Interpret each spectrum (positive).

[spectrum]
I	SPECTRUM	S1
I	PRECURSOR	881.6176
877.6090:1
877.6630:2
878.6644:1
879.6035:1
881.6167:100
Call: Tentative composition C44H90NaO15+. This ion alone may not settle the call. RT 7.6 min.

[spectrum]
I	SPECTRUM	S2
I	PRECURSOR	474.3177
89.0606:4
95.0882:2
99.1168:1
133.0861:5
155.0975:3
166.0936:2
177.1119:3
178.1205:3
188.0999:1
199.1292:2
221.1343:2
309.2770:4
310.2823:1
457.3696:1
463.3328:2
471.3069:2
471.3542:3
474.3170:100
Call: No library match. Formula: undetermined. Fragments with one fitting formula: 133.0861 C6H13O3+, 99.1168 C7H15+. Commonly read as 133.0861 (polyethylene glycol unit), though other structures fit. RT 7.6 min.

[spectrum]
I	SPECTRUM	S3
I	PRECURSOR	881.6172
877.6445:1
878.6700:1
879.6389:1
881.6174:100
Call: Tentative composition C44H90NaO15+. This ion alone may not settle the call. RT 7.6 min.

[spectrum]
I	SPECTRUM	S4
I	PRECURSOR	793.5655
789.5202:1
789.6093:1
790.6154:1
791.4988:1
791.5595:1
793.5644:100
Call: Tentative composition C40H82NaO13+. This ion alone may not settle the call. RT 7.6 min.

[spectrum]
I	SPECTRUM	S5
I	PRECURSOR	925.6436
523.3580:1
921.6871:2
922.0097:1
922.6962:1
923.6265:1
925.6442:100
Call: Tentative composition C46H94NaO16+. This ion alone may not settle the call. RT 7.6 min.

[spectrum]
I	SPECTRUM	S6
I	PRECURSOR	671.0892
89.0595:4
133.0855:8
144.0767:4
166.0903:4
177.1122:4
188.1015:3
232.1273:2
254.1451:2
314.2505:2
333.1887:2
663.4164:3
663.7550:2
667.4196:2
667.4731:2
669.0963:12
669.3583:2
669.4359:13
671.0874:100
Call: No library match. Formula: undetermined. Fragments with one fitting formula: 133.0855 C6H13O3+, 89.0595 C4H9O2+. Commonly read as 133.0855 (polyethylene glycol unit), 89.0595 (polyethylene glycol unit), though other structures fit. RT 7.7 min.

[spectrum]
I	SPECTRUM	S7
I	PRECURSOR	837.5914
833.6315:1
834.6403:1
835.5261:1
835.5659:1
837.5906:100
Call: Tentative composition C42H86NaO14+. This ion alone may not settle the call. RT 7.6 min.

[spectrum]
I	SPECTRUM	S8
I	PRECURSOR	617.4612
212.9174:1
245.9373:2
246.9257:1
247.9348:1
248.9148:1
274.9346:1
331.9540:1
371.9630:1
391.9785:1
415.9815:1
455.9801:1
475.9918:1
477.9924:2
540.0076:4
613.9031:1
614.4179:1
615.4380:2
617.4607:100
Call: Tentative composition C32H66NaO9+. This ion alone may not settle the call. RT 7.7 min.

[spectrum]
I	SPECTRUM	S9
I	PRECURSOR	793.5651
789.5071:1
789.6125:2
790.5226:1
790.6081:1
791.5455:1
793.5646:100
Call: Tentative composition C40H82NaO13+. This ion alone may not settle the call. RT 7.6 min.

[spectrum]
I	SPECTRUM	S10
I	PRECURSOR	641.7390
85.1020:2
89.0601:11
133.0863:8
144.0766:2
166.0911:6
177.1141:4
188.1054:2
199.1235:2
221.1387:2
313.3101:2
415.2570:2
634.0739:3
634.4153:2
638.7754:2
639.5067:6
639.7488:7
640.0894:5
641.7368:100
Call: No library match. Formula: undetermined. Fragments with one fitting formula: 144.0766 C5H10N3O2+, 133.0863 C6H13O3+, 89.0601 C4H9O2+. Commonly read as 133.0863 (polyethylene glycol unit), 89.0601 (polyethylene glycol unit), though other structures fit. RT 7.7 min.

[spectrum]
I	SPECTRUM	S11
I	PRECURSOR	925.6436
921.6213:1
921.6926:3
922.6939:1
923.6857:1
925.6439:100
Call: Tentative composition C46H94NaO16+. This ion alone may not settle the call. RT 7.5 min.

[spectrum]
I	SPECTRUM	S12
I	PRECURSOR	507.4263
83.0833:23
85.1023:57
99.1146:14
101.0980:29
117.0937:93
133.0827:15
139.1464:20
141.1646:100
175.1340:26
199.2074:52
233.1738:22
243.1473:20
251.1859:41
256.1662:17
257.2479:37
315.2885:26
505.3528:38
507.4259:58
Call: Tentative composition C28H59O7+. This scan alone may not settle the call. RT 7.6 min.

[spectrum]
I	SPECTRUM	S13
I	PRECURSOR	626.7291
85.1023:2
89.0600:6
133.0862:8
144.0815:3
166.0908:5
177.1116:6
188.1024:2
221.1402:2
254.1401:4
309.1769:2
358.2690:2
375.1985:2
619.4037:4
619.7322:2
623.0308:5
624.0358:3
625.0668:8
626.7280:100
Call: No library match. Formula: undetermined. Fragments with one fitting formula: 133.0862 C6H13O3+, 89.0600 C4H9O2+. Commonly read as 133.0862 (polyethylene glycol unit), 89.0600 (polyethylene glycol unit), though other structures fit. RT 7.8 min.

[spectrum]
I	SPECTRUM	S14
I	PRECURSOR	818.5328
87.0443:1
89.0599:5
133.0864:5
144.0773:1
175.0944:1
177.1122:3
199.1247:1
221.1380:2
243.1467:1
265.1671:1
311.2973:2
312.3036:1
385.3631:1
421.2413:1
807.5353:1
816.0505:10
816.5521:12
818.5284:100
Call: Tentative composition C46H77NO9P+. This scan alone may not settle the call. RT 7.8 min.

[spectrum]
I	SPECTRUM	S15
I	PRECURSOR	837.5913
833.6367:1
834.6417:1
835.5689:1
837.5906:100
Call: Tentative composition C42H86NaO14+. This ion alone may not settle the call. RT 7.6 min.

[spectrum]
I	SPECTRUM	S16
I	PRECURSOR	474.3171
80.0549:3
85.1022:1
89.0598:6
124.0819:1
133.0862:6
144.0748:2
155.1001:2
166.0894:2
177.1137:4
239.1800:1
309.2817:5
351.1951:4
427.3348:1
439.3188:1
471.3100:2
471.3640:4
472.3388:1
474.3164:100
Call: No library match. Formula: undetermined. Fragments with one fitting formula: 133.0862 C6H13O3+, 89.0598 C4H9O2+. Commonly read as 133.0862 (polyethylene glycol unit), 89.0598 (polyethylene glycol unit), though other structures fit. RT 7.6 min.

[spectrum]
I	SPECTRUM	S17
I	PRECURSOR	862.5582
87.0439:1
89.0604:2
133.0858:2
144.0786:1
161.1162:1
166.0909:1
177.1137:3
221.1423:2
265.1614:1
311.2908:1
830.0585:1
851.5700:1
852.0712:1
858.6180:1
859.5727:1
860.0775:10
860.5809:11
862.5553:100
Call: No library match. Formula: undetermined. Fragments with one fitting formula: 133.0858 C6H13O3+, 87.0439 C4H7O2+. Commonly read as 133.0858 (polyethylene glycol unit), though other structures fit. RT 7.8 min.

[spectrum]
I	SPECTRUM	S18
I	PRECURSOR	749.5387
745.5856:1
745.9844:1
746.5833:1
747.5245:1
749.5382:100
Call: Tentative composition C38H78NaO12+. This ion alone may not settle the call. RT 7.6 min.

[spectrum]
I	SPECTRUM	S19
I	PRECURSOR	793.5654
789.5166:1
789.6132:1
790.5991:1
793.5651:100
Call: Tentative composition C40H82NaO13+. This ion alone may not settle the call. RT 7.6 min.

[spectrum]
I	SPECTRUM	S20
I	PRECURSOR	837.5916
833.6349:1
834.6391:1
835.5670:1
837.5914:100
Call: Tentative composition C42H86NaO14+. This ion alone may not settle the call. RT 7.6 min.

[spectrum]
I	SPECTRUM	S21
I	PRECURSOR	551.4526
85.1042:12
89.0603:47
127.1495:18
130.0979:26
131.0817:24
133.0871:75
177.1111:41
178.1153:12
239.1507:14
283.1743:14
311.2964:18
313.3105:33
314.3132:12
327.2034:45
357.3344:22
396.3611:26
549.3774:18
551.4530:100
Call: Ion formula C30H63O8+; adduct and structure open. This scan alone may not settle the call. RT 7.7 min.

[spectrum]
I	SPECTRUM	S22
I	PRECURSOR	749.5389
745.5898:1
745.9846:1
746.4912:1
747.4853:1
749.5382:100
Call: Tentative composition C38H78NaO12+. This ion alone may not settle the call. RT 7.6 min.

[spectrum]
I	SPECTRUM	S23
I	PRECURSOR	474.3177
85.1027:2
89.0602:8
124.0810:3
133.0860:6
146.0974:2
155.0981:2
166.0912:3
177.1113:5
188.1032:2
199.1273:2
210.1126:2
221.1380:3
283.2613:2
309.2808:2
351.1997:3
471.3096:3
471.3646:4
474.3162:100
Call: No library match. Formula: undetermined. Fragments with one fitting formula: 133.0860 C6H13O3+, 89.0602 C4H9O2+. Commonly read as 133.0860 (polyethylene glycol unit), 89.0602 (polyethylene glycol unit), though other structures fit. RT 7.5 min.

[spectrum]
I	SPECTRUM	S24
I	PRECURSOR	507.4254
85.1001:33 [C6H13+]
89.0603:16
99.1166:16 [C7H15+]
101.0973:22
111.1179:13
113.0712:18
117.0913:82 [C6H13O2+]
118.0970:15
141.1638:100 [C10H21+]
159.0763:16
175.1339:30
199.2067:20
233.1731:16
243.1455:25
255.1723:15
257.2473:25 [C16H33O2+]
505.3472:27
507.4200:19 [C28H59O7+ (precursor)]
Call: Tentative composition C28H59O7+. RT 7.6 min.

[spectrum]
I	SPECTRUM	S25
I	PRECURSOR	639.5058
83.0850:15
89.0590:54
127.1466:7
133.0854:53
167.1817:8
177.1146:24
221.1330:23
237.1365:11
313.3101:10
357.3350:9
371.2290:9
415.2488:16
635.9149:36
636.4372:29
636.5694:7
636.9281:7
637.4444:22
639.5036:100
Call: Ion formula C34H71O10+; adduct and structure open. This scan alone may not settle the call. RT 7.7 min.
